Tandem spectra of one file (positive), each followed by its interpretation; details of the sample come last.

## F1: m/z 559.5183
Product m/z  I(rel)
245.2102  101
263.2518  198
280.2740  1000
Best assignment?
Best ion formula, uncertain: C36H67N2O2+. This scan alone may not settle the call. RT 21.1 min.

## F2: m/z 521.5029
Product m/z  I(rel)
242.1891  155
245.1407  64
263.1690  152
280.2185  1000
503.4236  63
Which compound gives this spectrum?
Ranked ion formulas (unconfirmed): C33H65N2O2+, score 0.47. RT 21.1 min.

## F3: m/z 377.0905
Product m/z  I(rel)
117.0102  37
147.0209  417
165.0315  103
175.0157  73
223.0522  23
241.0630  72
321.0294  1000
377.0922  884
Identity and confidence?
Reads as metal adduct ion. (p = 0.66). RT 21.1 min.

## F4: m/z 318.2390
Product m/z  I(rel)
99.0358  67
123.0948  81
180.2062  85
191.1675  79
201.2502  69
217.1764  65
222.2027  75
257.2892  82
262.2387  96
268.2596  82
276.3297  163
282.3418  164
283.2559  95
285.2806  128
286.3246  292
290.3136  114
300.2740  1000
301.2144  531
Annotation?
Best ion formula, uncertain: C18H33NNaO2+. This ion alone may not settle the call. Some main peaks are unassigned, so the spectrum may be mixed. RT 21.4 min.

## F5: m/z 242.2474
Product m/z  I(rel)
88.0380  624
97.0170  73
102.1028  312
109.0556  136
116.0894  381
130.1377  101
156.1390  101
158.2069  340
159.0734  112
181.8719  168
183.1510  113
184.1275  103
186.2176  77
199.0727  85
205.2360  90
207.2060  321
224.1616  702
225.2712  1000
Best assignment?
By mass alone: 156.1390 C9H18NO+. RT 23.1 min.

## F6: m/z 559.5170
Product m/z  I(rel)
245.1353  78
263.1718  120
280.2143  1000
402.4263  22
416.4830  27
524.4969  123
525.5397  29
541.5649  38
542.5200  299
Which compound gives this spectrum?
The ion is C36H67N2O2+. This scan alone may not settle the call. (p = 0.92). RT 23.2 min.
Annotated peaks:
  280.2143 = C16H28N2O2+•

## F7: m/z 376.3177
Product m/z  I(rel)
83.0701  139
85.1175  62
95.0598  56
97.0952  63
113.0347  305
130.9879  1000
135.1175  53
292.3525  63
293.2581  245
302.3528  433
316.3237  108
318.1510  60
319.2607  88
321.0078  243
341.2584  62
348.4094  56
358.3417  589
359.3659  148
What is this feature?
By mass alone: 135.1175 C10H15+, 113.0347 C4H5N2O2+, 95.0598 C5H7N2+. RT 23.9 min.

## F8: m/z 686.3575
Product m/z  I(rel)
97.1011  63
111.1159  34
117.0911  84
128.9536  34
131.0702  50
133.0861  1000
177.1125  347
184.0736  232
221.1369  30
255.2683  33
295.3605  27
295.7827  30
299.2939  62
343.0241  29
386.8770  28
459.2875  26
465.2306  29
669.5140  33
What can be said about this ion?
Ranked ion formulas (unconfirmed): C43H48N3O5+, score 0.09. By mass alone: 133.0861 C6H13O3+, 131.0702 C6H11O3+, 117.0911 C6H13O2+, 97.1011 C7H13+. Possible markers: 133.0861 (polyethylene glycol unit). RT 23.9 min.

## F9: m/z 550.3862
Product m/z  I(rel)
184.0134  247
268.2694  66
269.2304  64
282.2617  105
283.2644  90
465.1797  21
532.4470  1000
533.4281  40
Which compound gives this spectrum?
Best ion formula, uncertain: C28H57NO7P+. This scan alone may not settle the call. Some main peaks are unassigned, so the spectrum may be mixed. RT 24.2 min.

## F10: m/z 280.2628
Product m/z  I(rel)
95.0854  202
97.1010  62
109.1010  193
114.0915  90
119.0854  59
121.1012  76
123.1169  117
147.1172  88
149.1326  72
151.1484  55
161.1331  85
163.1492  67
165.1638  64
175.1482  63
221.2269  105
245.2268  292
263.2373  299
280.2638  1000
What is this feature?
C18H34NO+; most likely C18H33NO as [M+H]+. No structure assigned. (p = 0.85). RT 24.6 min.
Annotated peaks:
  280.2638 = precursor
  263.2373 = C18H31O+ (loss of NH3)
  245.2268 = C18H29+ (loss of H2O + NH3)
  221.2269 = C16H29+ (loss of C2H5NO)
  165.1638 = C12H21+
  163.1492 = C12H19+
  151.1484 = C11H19+
  149.1326 = C11H17+
  147.1172 = C11H15+
  123.1169 = C9H15+
  121.1012 = C9H13+
  119.0854 = C9H11+
  114.0915 = C6H12NO+
  109.1010 = C8H13+
  97.1010 = C7H13+
  95.0854 = C7H11+

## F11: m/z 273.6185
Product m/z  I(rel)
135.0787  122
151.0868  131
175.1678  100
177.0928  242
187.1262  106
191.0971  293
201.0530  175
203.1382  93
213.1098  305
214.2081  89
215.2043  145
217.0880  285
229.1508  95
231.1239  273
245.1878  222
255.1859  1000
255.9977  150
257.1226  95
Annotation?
No annotation. RT 24.6 min.

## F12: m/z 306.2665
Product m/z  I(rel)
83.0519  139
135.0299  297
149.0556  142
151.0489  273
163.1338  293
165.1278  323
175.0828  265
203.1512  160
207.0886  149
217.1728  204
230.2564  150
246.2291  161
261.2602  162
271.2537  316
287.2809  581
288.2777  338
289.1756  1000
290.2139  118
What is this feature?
By mass alone: 163.1338 C8H19O3+. RT 25.1 min.

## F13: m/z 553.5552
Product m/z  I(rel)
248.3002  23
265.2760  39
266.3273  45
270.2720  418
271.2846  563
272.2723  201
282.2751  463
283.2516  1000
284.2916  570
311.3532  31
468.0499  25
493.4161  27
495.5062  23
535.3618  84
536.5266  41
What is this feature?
Best ion formula, uncertain: C35H71N2O2+. The selected precursor is its M+2 isotope peak. RT 26.1 min.

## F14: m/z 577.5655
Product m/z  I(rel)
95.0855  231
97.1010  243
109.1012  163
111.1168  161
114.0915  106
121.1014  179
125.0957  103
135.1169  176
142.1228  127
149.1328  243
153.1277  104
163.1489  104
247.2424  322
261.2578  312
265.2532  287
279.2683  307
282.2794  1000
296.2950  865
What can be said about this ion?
Best ion formula, uncertain: C37H73N2O2+. (p = 0.54). RT 26.9 min.
Annotated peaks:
  296.2950 = C19H38NO+
  282.2794 = C18H36NO+
  279.2683 = C19H35O+
  265.2532 = C18H33O+
  261.2578 = C19H33+
  247.2424 = C18H31+
  163.1489 = C12H19+
  153.1277 = C10H17O+
  149.1328 = C11H17+
  142.1228 = C8H16NO+
  135.1169 = C10H15+
  125.0957 = C8H13O+
  121.1014 = C9H13+
  114.0915 = C6H12NO+
  111.1168 = C8H15+
  109.1012 = C8H13+
  97.1010 = C7H13+
  95.0855 = C7H11+

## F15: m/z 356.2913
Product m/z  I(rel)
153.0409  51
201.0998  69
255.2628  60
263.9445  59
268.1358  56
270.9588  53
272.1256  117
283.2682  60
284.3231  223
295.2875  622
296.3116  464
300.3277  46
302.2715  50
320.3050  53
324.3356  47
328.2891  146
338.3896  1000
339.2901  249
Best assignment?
Best ion formula, uncertain: C22H39NNaO+. This ion alone may not settle the call. Some main peaks are unassigned, so the spectrum may be mixed. RT 27.9 min.

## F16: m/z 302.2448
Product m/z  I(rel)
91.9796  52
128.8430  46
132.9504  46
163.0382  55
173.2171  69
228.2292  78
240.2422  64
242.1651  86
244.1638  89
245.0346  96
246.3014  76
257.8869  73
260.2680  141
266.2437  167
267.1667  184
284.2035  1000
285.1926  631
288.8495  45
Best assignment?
The ion is C18H33NNaO+. This ion alone may not settle the call. Some main peaks are unassigned, so the spectrum may be mixed. RT 28.2 min.

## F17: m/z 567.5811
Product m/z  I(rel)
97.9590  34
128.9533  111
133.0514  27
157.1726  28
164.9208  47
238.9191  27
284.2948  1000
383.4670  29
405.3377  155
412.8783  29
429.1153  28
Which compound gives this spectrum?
Best ion formula, uncertain: C36H75N2O2+. (p = 0.85). RT 28.5 min.
Annotated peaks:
  284.2948 = C18H38NO+

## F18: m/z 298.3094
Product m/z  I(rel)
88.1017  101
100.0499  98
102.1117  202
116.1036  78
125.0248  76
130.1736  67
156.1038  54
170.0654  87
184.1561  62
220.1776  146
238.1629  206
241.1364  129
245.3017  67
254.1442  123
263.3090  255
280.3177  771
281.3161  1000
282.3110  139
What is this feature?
Best ion formula, uncertain: C19H40NO+. RT 30.8 min.

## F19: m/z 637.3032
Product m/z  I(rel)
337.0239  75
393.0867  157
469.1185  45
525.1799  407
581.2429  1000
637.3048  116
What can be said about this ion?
Ranked ion formulas (unconfirmed): C27H50NaO15+, score 0.66. The first would be C27H50O15 as [M+Na]+. Under C27H50NaO15+: assigned ions: 581.2429 C23H42NaO15+, 525.1799 C19H34NaO15+, 469.1185 C15H26NaO15+, 393.0867 C11H21O15+, 337.0239 C7H13O15+. Mass differences fit C4H8 to 581.2429. RT 33.4 min.

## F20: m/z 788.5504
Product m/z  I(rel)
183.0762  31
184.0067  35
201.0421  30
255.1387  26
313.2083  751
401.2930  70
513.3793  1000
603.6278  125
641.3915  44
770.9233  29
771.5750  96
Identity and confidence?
C42H78NO12+; most likely C42H74O12 as [M+NH4]+. No structure assigned. This scan alone may not settle the call. (p = 0.72). RT 33.5 min.
Annotated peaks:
  513.3793 = C29H53O7+

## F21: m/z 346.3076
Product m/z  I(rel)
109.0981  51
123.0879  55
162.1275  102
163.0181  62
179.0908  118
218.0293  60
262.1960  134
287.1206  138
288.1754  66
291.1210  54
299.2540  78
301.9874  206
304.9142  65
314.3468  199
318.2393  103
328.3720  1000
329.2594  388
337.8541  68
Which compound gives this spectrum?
Best ion formula, uncertain: C21H41NNaO+. This ion alone may not settle the call. Some main peaks are unassigned, so the spectrum may be mixed. RT 34.2 min.

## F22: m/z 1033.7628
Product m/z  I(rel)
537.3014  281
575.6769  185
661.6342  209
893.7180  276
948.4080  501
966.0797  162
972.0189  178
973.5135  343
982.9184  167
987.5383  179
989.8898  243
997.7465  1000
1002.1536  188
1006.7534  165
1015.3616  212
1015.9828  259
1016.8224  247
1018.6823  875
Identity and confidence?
Mass differences fit HCN to 1006.7534, 2 H2O to 997.7465. RT 35.4 min.

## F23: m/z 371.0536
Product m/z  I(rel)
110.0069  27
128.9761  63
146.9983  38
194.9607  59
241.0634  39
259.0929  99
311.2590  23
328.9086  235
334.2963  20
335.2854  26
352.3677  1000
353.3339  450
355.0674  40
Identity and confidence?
Reads as metal adduct ion. This scan alone may not settle the call. (p = 0.76). RT 36.0 min.

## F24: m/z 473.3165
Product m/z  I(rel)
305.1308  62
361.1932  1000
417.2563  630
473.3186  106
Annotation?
C29H46O3P+; most likely C29H45O3P as [M+H]+. No structure assigned. Class: Benzene and substituted derivatives. (p = 0.70). RT 36.6 min.
Annotated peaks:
  473.3186 = precursor
  417.2563 = C25H38O3P+ (loss of C4H8)
  361.1932 = C21H30O3P+
  305.1308 = C17H22O3P+
Ranked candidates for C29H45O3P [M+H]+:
  CC(C)(C)c1ccc(OP(C)(=O)Oc2ccc(C(C)(C)C)cc2C(C)(C)C)c(C(C)(C)C)c1 (0.30)
  bis(2,4-ditert-butylphenyl) methyl phosphite, COP(Oc1ccc(C(C)(C)C)cc1C(C)(C)C)Oc1ccc(C(C)(C)C)cc1C(C)(C)C (0.11)
  Cc1cc(C(C)(C)C)c(OP(O)Oc2ccc(C(C)(C)C)cc2C(C)(C)C)c(C(C)(C)C)c1 (0.04)
  Cc1cc(C(C)(C)C)cc(C(C)(C)C)c1OP(O)Oc1ccc(C(C)(C)C)cc1C(C)(C)C (0.03)
  not listed (0.52)

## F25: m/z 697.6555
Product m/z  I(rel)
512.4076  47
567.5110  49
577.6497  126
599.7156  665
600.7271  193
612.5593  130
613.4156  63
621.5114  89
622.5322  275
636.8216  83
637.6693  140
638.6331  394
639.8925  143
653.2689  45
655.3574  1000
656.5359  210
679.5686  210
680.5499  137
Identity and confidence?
Reads as inorganic or metal-containing ion. (p = 0.65). RT 37.5 min.

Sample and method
Source: Homo sapiens
Mass spectrometer: LTQ Orbitrap Velos
Preparation in this study: MPLEx chloroform/methanol extraction; lipid (organic) phase dried and analysed by LC-MS/MS in positive mode on an LTQ Orbitrap Velos.
Treatment: MERS-CoV delta4b mutant infection
Method: lipidomics, positive mode
Time: 12 hours
Material: Calu-3 2B4 cells
Data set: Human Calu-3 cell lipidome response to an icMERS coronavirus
